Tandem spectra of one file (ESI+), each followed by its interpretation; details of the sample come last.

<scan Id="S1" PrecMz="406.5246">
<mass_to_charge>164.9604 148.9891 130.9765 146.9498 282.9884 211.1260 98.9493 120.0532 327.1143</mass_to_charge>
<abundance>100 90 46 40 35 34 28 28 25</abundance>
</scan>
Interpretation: Likely inorganic or metal-containing ion. This scan alone may not settle the call. Eluted at 175 s.

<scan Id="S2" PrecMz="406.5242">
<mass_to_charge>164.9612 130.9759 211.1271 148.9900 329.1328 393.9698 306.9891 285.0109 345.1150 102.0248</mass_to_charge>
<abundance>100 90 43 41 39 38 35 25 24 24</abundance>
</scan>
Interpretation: Likely inorganic or metal-containing ion. This scan alone may not settle the call. Eluted at 177 s.

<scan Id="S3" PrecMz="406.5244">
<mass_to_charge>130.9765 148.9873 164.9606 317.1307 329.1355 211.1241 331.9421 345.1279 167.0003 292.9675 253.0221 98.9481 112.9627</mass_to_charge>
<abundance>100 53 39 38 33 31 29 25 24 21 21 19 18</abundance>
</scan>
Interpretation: Likely inorganic or metal-containing ion. Eluted at 179 s.

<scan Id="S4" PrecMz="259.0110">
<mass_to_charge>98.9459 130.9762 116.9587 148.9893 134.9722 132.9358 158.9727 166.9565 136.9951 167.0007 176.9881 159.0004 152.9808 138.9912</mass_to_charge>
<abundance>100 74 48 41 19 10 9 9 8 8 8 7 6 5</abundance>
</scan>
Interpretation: Likely inorganic or metal-containing ion. Eluted at 183 s.

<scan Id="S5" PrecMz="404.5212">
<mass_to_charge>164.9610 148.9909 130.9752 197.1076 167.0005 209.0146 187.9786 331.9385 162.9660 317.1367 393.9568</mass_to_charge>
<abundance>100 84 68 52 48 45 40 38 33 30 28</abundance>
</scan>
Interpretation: Likely inorganic or metal-containing ion. This scan alone may not settle the call. Eluted at 183 s.

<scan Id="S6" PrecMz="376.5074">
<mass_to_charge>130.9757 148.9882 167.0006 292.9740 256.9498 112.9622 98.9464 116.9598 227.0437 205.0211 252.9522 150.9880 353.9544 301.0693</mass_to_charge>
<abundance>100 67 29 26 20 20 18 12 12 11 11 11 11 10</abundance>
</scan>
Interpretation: Likely inorganic or metal-containing ion. Eluted at 184 s.

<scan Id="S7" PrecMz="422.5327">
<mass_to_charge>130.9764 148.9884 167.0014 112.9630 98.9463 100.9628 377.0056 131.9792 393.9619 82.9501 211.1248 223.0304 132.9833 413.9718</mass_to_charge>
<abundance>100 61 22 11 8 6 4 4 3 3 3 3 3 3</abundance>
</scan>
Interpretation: Likely inorganic or metal-containing ion. Eluted at 184 s.

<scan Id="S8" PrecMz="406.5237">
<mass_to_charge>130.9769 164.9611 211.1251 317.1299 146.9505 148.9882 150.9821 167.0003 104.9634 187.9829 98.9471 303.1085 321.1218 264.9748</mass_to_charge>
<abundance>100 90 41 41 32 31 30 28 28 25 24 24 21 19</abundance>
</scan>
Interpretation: Likely inorganic or metal-containing ion. This scan alone may not settle the call. Eluted at 185 s.

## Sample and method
Source given for the study: Skin microbe isolates
Acquired on: impact HD
Preparation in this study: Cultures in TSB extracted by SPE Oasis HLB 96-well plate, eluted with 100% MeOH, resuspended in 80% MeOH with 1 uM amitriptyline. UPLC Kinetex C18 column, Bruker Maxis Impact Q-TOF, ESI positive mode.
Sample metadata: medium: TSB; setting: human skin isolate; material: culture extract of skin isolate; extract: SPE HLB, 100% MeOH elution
Project: Human Skin Microbiome Isolates
